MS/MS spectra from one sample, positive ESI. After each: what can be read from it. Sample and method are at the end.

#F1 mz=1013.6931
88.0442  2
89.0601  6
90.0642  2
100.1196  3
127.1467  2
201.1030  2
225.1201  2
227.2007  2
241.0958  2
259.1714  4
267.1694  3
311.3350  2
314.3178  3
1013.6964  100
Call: Low-mass fragments fit 89.0601 C4H9O2+. No confident formula. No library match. Retention time: 1941 s.

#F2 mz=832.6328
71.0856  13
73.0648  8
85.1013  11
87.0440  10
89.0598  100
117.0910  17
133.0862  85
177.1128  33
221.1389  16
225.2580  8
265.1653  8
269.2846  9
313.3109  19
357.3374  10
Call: C42H90NO14+; most likely C42H86O14 as [M+NH4]+. No structure assigned. Confidence 0.80. Retention time: 1961 s.
Structure candidates for C42H86O14 [M+NH4]+, most likely first: 26% CCCCCCCCCCCCCCCCOCCOCCOCCOCCOCCOCCOCCOCCOCCOCCOCCOCCOCCO; 74% none of these
Peak assignments: 71.0856 C5H11+; 73.0648 C4H9O+; 85.1013 C6H13+; 87.0440 C4H7O2+; 89.0598 C4H9O2+; 117.0910 C6H13O2+; 133.0862 C6H13O3+; 177.1128 C8H17O4+; 221.1389 C10H21O5+; 225.2580 C16H33+; 265.1653 C12H25O6+; 269.2846 C18H37O+; 313.3109 C20H41O2+; 357.3374 C22H45O3+

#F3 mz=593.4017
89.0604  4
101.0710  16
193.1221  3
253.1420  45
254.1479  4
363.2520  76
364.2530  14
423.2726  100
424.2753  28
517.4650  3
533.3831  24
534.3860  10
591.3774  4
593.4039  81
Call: Best ion formula, uncertain: C32H58NaO8+. Confidence 0.51. Retention time: 2036 s.
Peak assignments: 253.1420 C12H22NaO4+; 363.2520 C20H36NaO4+; 423.2726 C22H40NaO6+; 533.3831 C30H54NaO6+ (loss of C2H4O2); 593.4039 precursor

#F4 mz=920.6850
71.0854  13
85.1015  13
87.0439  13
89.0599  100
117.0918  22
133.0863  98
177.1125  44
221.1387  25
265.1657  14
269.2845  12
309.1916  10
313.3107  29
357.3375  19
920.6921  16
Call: C46H98NO16+; most likely C46H94O16 as [M+NH4]+. No structure assigned. Confidence 0.80. Retention time: 1949 s.
Structure candidates for C46H94O16 [M+NH4]+, most likely first: 22% CCCCCCCCCCCCCCCCOCCOCCOCCOCCOCCOCCOCCOCCOCCOCCOCCOCCOCCOCCOCCO; 78% none of these
Peak assignments: 71.0854 C5H11+; 85.1015 C6H13+; 87.0439 C4H7O2+; 89.0599 C4H9O2+; 117.0918 C6H13O2+; 133.0863 C6H13O3+; 177.1125 C8H17O4+; 221.1387 C10H21O5+; 265.1657 C12H25O6+; 269.2845 C18H37O+; 309.1916 C14H29O7+; 313.3107 C20H41O2+; 357.3375 C22H45O3+; 920.6921 precursor

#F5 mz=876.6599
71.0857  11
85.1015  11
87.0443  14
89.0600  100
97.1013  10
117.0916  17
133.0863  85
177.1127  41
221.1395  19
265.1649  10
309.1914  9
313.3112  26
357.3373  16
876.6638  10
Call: Tentatively CCCCCCCCCCCCCCCCOCCOCCOCCOCCOCCOCCOCCOCCOCCOCCOCCOCCOCCOCCO or a related isomer (C44H90O15, [M+NH4]+). Confidence 0.52. Retention time: 1955 s.
Structure candidates for C44H90O15 [M+NH4]+, most likely first: 43% CCCCCCCCCCCCCCCCOCCOCCOCCOCCOCCOCCOCCOCCOCCOCCOCCOCCOCCOCCO; 57% none of these
Peak assignments: 71.0857 C5H11+; 85.1015 C6H13+; 87.0443 C4H7O2+; 89.0600 C4H9O2+; 97.1013 C7H13+; 117.0916 C6H13O2+; 133.0863 C6H13O3+; 177.1127 C8H17O4+; 221.1395 C10H21O5+; 265.1649 C12H25O6+; 309.1914 C14H29O7+; 313.3112 C20H41O2+; 357.3373 C22H45O3+; 876.6638 precursor

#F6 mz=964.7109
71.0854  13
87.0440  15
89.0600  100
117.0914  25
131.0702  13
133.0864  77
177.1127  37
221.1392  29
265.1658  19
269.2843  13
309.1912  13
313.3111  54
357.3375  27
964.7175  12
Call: Tentatively CCCCCCCCCCCCCCCCOCCOCCOCCOCCOCCOCCOCCOCCOCCOCCOCCOCCOCCOCCOCCOCCO or a related isomer (C48H98O17, [M+NH4]+). Confidence 0.51. Retention time: 1943 s.
Structure candidates for C48H98O17 [M+NH4]+, most likely first: 26% CCCCCCCCCCCCCCCCOCCOCCOCCOCCOCCOCCOCCOCCOCCOCCOCCOCCOCCOCCOCCOCCO; 74% none of these
Peak assignments: 71.0854 C5H11+; 87.0440 C4H7O2+; 89.0600 C4H9O2+; 117.0914 C6H13O2+; 131.0702 C6H11O3+; 133.0864 C6H13O3+; 177.1127 C8H17O4+; 221.1392 C10H21O5+; 265.1658 C12H25O6+; 269.2843 C18H37O+; 309.1912 C14H29O7+; 313.3111 C20H41O2+; 357.3375 C22H45O3+; 964.7175 precursor

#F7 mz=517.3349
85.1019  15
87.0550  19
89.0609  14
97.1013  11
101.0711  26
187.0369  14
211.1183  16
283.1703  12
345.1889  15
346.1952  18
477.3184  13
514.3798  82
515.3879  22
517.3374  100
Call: Low-mass fragments fit 101.0711 C4H9N2O+, 97.1013 C7H13+, 87.0550 C3H7N2O+, 85.1019 C6H13+. No confident formula. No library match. Retention time: 2038 s.

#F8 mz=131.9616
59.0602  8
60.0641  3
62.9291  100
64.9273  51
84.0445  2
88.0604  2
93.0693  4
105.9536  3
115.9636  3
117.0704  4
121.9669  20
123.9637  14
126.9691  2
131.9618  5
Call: Reads as inorganic or metal-containing ion. Confidence 0.80. Retention time: 2024 s.

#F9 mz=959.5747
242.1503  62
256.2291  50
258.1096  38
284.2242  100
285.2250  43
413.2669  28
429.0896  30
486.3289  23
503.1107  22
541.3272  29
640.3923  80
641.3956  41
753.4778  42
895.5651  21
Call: Precursor loses CH2O2 + H2O to 895.5651. No confident formula. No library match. Retention time: 1931 s.

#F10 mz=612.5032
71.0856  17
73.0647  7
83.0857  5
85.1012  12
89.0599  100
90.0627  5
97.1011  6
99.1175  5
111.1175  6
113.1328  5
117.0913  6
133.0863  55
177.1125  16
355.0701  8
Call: Tentatively CCCCCCCCCCCCCCCCOCCOCCOCCOCCOCCOCCOCCOCCO or a related isomer (C32H66O9, [M+NH4]+). Confidence 0.67. Retention time: 1983 s.
Structure candidates for C32H66O9 [M+NH4]+, most likely first: 67% CCCCCCCCCCCCCCCCOCCOCCOCCOCCOCCOCCOCCOCCO; 33% none of these
Peak assignments: 71.0856 C5H11+; 73.0647 C4H9O+; 83.0857 C6H11+; 85.1012 C6H13+; 97.1011 C7H13+; 99.1175 C7H15+; 111.1175 C8H15+; 113.1328 C8H17+; 117.0913 C6H13O2+

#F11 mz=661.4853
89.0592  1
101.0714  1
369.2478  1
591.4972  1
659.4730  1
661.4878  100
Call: Composition C34H70NaO10+; not identified further. Another ion of the same compound would help confirm this. Retention time: 1973 s.

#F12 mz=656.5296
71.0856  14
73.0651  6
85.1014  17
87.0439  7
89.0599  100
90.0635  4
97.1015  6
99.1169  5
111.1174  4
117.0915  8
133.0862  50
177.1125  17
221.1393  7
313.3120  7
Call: Tentatively CCCCCCCCCCCCCCCCOCCOCCOCCOCCOCCOCCOCCOCCOCCO or a related isomer (C34H70O10, [M+NH4]+). Confidence 0.65. Retention time: 1976 s.
Structure candidates for C34H70O10 [M+NH4]+, most likely first: 65% CCCCCCCCCCCCCCCCOCCOCCOCCOCCOCCOCCOCCOCCOCCO; 35% none of these
Peak assignments: 71.0856 C5H11+; 73.0651 C4H9O+; 85.1014 C6H13+; 87.0439 C4H7O2+; 97.1015 C7H13+; 99.1169 C7H15+; 111.1174 C8H15+; 117.0915 C6H13O2+

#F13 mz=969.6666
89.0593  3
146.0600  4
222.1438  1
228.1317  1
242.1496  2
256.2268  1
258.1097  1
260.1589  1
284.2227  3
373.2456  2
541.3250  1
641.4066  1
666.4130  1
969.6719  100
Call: Low-mass fragments fit 89.0593 C4H9O2+. No confident formula. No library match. Retention time: 1942 s.

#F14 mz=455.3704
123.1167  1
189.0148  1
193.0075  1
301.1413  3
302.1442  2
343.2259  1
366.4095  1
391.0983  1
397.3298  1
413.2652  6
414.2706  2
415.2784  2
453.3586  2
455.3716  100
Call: Low-mass fragments fit 123.1167 C9H15+. No confident formula. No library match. Retention time: 2050 s.

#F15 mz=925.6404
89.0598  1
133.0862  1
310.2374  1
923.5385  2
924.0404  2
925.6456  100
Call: Best ion formula, uncertain: C46H94NaO16+. Another ion of the same compound would help confirm this. Retention time: 1950 s.

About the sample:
Sample origin: Pseudomonas putida
MS platform: maXis
Preparation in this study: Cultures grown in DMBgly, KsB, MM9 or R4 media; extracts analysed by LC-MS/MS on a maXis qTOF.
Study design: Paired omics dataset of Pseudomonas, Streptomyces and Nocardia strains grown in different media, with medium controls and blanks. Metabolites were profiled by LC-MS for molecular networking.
Sample: medium: DMBgly; strain: BW11M1
Dataset: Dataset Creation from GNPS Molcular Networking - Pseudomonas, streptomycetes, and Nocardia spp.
